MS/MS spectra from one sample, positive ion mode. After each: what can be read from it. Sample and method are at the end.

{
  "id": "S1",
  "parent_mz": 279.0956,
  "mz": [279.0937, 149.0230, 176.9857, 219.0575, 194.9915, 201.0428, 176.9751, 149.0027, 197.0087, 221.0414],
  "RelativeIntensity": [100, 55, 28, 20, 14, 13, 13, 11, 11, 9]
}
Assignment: Best ion formula, uncertain: C18H16OP+. A better scan would help confirm this. Much of the strong signal is not assigned to this ion. Retention time: 9.8 min.

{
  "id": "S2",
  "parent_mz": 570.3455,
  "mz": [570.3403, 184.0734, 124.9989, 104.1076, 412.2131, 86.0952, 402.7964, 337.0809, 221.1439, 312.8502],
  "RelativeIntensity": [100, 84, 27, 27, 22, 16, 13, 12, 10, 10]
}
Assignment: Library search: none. Formula: undetermined. Fragments with one fitting formula: 104.1076 C5H14NO+, 86.0952 C5H12N+. Often a marker: 104.1076 (choline); isomers are possible. Retention time: 9.5 min.

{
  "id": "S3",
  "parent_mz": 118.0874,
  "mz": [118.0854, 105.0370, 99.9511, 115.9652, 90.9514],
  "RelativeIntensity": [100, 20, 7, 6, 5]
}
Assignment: Best ion formula, uncertain: C5H12NO2+. Retention time: 9.1 min.

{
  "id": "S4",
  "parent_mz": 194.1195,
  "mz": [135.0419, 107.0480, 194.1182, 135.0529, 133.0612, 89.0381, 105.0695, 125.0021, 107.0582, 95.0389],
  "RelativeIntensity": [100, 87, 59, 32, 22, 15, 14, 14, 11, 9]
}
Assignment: The ion is C11H16NO2+. Much of the strong signal is not assigned to this ion. Retention time: 9.2 min.

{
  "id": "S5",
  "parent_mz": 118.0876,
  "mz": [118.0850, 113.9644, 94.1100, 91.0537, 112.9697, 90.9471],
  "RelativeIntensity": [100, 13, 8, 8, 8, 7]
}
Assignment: Best ion formula, uncertain: C5H12NO2+. Retention time: 9.8 min.

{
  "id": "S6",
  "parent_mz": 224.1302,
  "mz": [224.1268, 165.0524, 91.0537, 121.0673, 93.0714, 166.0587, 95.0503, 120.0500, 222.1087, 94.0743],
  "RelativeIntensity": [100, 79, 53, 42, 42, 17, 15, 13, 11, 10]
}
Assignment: Best ion formula, uncertain: C12H18NO3+. Retention time: 10.1 min.

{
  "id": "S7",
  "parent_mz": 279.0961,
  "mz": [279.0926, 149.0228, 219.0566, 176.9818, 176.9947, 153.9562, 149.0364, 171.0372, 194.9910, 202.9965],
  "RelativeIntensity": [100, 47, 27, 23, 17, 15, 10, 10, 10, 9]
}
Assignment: Best ion formula, uncertain: C18H16OP+. A better scan would help confirm this. Much of the strong signal is not assigned to this ion. Retention time: 10.1 min.

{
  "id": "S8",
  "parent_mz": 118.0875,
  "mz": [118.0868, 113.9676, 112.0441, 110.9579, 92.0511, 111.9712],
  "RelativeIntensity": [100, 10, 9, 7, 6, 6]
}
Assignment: Best ion formula, uncertain: C5H12NO2+. Retention time: 10.0 min.

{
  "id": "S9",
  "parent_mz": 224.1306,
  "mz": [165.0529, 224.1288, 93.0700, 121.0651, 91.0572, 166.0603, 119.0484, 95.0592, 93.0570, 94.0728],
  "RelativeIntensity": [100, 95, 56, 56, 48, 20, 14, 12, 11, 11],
  "ion": ["C9H9O3+ (loss of C3H9N)", "C12H18NO3+ (precursor)", "C7H9+", "C8H9O+", "", "", "C8H7O+", "", "", ""]
}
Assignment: The ion is C12H18NO3+. A better scan would help confirm this. (p = 0.96). Retention time: 9.2 min.

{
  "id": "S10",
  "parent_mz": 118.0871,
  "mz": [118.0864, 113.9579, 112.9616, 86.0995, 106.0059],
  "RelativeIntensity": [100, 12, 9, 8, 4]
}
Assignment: Best ion formula, uncertain: C5H12NO2+. Retention time: 8.8 min.

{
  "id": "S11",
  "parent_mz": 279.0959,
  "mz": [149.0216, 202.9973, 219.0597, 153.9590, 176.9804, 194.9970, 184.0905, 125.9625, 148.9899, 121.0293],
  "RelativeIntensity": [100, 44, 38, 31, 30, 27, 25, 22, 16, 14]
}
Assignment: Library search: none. Formula: undetermined. Retention time: 9.1 min.

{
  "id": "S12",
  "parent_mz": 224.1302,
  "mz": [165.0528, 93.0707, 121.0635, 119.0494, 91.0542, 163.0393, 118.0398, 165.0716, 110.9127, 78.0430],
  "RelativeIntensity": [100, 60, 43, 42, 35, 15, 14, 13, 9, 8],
  "ion": ["", "C7H9+", "C8H9O+", "C8H7O+", "C7H7+", "", "", "", "", ""]
}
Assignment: The ion is C12H18NO3+. (p = 0.98). Retention time: 8.9 min.

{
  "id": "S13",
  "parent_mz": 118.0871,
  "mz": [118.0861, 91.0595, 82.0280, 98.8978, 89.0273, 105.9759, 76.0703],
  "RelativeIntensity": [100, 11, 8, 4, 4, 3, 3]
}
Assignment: Best ion formula, uncertain: C5H12NO2+. Retention time: 9.2 min.

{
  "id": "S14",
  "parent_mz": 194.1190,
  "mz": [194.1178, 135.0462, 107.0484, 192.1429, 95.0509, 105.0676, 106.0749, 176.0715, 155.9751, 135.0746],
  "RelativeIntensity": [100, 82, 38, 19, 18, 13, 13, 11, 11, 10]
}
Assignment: The ion is C11H16NO2+. Retention time: 8.9 min.

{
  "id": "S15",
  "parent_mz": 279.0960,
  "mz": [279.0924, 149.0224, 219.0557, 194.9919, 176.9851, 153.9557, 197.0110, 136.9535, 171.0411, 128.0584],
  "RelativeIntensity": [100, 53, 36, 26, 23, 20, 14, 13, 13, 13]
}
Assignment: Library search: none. Formula: undetermined. Retention time: 8.9 min.

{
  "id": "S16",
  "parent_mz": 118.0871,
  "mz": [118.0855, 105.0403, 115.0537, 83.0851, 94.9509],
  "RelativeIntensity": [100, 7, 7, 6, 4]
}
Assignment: Best ion formula, uncertain: C5H12NO2+. Retention time: 9.1 min.

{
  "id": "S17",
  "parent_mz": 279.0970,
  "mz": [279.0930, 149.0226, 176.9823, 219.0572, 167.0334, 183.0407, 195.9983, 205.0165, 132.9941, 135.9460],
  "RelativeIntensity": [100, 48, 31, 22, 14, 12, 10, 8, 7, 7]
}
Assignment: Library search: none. Formula: undetermined. Retention time: 9.4 min.

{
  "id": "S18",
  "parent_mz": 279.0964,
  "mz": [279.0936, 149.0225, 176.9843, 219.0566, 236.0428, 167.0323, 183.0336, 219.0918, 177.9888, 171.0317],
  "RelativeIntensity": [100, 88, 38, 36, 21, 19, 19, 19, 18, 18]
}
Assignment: Best ion formula, uncertain: C18H16OP+. A better scan would help confirm this. Much of the strong signal is not assigned to this ion. Retention time: 9.7 min.

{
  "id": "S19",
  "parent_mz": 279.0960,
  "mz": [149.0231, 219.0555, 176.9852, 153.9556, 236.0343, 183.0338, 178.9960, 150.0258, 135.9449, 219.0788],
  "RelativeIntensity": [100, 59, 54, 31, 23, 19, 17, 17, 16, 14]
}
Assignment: Best ion formula, uncertain: C18H16OP+. A better scan would help confirm this. Much of the strong signal is not assigned to this ion. Retention time: 9.9 min.

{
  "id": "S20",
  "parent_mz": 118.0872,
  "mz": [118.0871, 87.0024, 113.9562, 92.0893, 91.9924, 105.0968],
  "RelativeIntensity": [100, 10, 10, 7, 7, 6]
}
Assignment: Best ion formula, uncertain: C5H12NO2+. Retention time: 9.5 min.

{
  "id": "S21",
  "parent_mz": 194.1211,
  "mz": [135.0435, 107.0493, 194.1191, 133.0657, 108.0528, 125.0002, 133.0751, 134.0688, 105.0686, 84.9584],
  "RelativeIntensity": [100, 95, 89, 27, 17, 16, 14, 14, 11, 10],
  "ion": ["C8H7O2+ (loss of C3H9N)", "C7H7O+ (loss of C4H9NO)", "C11H16NO2+ (precursor)", "C9H9O+ (loss of C2H7NO)", "", "", "", "", "C8H9+ (loss of C3H7NO2)", ""]
}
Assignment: Best ion formula, uncertain: C11H16NO2+. (p = 0.87). Retention time: 9.2 min.

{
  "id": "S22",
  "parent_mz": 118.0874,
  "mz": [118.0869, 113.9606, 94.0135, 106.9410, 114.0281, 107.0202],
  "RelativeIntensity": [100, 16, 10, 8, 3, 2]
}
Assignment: Best ion formula, uncertain: C5H12NO2+. Retention time: 9.8 min.

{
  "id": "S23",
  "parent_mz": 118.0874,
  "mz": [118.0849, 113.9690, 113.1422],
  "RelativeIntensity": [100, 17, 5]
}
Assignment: Best ion formula, uncertain: C5H12NO2+. A better scan would help confirm this. Retention time: 9.0 min.

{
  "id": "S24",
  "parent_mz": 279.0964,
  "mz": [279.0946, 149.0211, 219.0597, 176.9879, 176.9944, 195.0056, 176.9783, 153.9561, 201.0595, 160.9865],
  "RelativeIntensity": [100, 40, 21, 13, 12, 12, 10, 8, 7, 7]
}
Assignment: Best ion formula, uncertain: C18H16OP+. A better scan would help confirm this. Retention time: 9.7 min.

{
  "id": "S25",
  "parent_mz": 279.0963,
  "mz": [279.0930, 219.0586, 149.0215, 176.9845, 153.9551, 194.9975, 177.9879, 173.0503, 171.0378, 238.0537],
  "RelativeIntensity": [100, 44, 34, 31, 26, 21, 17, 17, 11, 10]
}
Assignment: Best ion formula, uncertain: C18H16OP+. A better scan would help confirm this. Retention time: 10.0 min.

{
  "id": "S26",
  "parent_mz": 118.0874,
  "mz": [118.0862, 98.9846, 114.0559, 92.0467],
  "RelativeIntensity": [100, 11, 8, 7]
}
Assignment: Best ion formula, uncertain: C5H12NO2+. Retention time: 9.9 min.

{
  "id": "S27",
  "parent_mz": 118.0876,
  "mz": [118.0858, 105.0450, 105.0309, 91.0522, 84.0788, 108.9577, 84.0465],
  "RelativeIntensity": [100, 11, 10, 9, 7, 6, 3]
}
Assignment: Best ion formula, uncertain: C5H12NO2+. Retention time: 10.0 min.

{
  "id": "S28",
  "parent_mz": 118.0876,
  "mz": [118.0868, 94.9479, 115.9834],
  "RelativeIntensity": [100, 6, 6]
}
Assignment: Best ion formula, uncertain: C5H12NO2+. A better scan would help confirm this. Retention time: 9.4 min.

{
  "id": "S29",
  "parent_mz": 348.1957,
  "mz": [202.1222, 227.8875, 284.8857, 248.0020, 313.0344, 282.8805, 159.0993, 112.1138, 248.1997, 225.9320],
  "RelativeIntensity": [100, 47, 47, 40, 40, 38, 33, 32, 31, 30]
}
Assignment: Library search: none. Formula: undetermined. Fragments with one fitting formula: 112.1138 C7H14N+. Retention time: 9.0 min.

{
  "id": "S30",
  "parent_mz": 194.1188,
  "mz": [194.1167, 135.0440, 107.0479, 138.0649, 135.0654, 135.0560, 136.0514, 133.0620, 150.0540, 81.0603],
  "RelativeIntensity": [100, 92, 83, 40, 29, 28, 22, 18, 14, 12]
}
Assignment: C11H16NO2+; most likely C11H15NO2 as [M+H]+. No structure assigned. Retention time: 9.1 min.

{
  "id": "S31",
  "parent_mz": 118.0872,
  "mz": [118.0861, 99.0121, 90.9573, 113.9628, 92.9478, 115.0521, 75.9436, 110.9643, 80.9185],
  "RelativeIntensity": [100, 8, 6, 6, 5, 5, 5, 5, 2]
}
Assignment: Best ion formula, uncertain: C5H12NO2+. Retention time: 8.8 min.

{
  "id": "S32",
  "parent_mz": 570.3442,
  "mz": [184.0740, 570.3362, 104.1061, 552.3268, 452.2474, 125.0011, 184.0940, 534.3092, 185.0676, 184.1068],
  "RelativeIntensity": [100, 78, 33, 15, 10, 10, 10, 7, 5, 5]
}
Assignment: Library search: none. Formula: undetermined. Precursor loses H2O to 552.3268. Fragments with one fitting formula: 104.1061 C5H14NO+. Often a marker: 104.1061 (choline); isomers are possible. Retention time: 9.4 min.

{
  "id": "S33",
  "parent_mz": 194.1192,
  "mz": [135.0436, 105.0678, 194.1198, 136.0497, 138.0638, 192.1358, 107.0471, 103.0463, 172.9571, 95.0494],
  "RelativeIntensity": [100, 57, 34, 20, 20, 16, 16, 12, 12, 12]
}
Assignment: The ion is C11H16NO2+. Much of the strong signal is not assigned to this ion. Retention time: 10.0 min.

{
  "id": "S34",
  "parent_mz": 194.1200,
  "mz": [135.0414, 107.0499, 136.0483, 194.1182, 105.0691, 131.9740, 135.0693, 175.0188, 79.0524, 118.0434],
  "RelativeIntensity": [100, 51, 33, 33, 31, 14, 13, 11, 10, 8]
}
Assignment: C11H16NO2+; most likely C11H15NO2 as [M+H]+. No structure assigned. Much of the strong signal is not assigned to this ion. Retention time: 9.7 min.
